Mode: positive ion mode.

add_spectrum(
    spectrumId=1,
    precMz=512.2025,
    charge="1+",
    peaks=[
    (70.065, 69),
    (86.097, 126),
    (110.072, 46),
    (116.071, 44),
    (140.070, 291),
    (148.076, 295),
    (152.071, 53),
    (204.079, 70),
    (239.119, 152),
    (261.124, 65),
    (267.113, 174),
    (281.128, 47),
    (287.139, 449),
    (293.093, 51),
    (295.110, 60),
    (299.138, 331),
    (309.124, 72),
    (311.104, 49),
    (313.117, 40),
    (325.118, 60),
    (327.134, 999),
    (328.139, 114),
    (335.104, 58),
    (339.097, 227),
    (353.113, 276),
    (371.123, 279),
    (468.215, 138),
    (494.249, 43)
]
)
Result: Best ion formula, uncertain: C26H30N3O8+. It comes off at 2.9 min.
Annotated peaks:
- 371.123 C19H19N2O6+
- 353.113 C19H17N2O5+
- 339.097 C18H15N2O5+
- 327.134 C18H19N2O4+
- 325.118 C18H17N2O4+
- 311.104 C17H15N2O4+
- 309.124 C18H17N2O3+
- 299.138 C17H19N2O3+
- 293.093 C17H13N2O3+
- 287.139 C16H19N2O3+
- 281.128 C17H17N2O2+
- 267.113 C16H15N2O2+
- 261.124 C14H17N2O3+
- 152.071 C8H10NO2+
- 148.076 C9H10NO+
- 140.070 C7H10NO2+
- 116.071 C5H10NO2+
- 110.072 C5H8N3+
- 86.097 C5H12N+
- 70.065 C4H8N+

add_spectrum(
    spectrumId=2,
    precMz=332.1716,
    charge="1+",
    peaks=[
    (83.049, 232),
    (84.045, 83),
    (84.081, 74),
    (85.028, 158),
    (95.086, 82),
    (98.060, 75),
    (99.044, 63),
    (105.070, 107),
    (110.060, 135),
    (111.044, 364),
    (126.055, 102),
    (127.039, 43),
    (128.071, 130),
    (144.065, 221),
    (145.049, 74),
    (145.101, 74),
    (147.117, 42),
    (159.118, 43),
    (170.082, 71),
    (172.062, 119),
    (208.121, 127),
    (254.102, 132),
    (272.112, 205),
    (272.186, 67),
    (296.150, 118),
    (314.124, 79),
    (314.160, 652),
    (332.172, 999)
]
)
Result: Ranked ion formulas (unconfirmed): C16H22N5O3+ (86% of fragment height). The first would be C16H21N5O3 as [M+H]+. If C16H22N5O3+: fragments: 314.160 C16H20N5O2+, 296.150 C16H18N5O+, 172.062 C8H6N5+, 170.082 C8H12NO3+, 159.118 C12H15+, 147.117 C11H15+, 145.101 C11H13+, 144.065 C6H10NO3+, 128.071 C6H10NO2+, 127.039 C6H7O3+, 126.055 C6H8NO2+, 111.044 C6H7O2+, 110.060 C6H8NO+, 105.070 C8H9+, 99.044 C5H7O2+, 98.060 C5H8NO+, 95.086 C7H11+, 85.028 C4H5O2+, 84.081 C5H10N+, 84.045 C4H6NO+, 83.049 C5H7O+. Neutral losses: H2O to 314.160, 2 H2O to 296.150. It comes off at 2.9 min.

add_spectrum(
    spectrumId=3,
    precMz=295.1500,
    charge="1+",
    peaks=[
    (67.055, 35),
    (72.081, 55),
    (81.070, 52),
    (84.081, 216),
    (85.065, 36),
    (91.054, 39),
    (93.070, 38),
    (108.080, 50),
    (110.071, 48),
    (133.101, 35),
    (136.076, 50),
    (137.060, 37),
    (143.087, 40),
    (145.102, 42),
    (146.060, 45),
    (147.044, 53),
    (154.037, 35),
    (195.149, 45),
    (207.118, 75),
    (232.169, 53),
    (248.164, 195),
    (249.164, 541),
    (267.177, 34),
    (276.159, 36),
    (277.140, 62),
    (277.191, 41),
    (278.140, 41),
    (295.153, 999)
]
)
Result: Neutral losses: H2O to 277.140. Small ions: 133.101 C10H13+, 110.071 C5H8N3+, 93.070 C7H9+, 91.054 C7H7+, 85.065 C5H9O+, 84.081 C5H10N+, 81.070 C6H9+, 72.081 C4H10N+, 67.055 C5H7+. It comes off at 2.9 min.

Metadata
Organism or sample type: Mus musculus
Instrument: Q Exactive
Study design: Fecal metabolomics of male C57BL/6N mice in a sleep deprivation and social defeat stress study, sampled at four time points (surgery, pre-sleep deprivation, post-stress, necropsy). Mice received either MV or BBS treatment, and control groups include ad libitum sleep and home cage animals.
Sample metadata: sleep: ad libitum; time: surgery; latitude and longitude as deposited: 42.06 N, 87.67 W; extract: methanol-water (1:1); strain: C57BL/6N; method: C18 reverse phase, positive mode, Q Exactive; treatment: BBS (control); material: stool
Project: ONR Primary - Stool
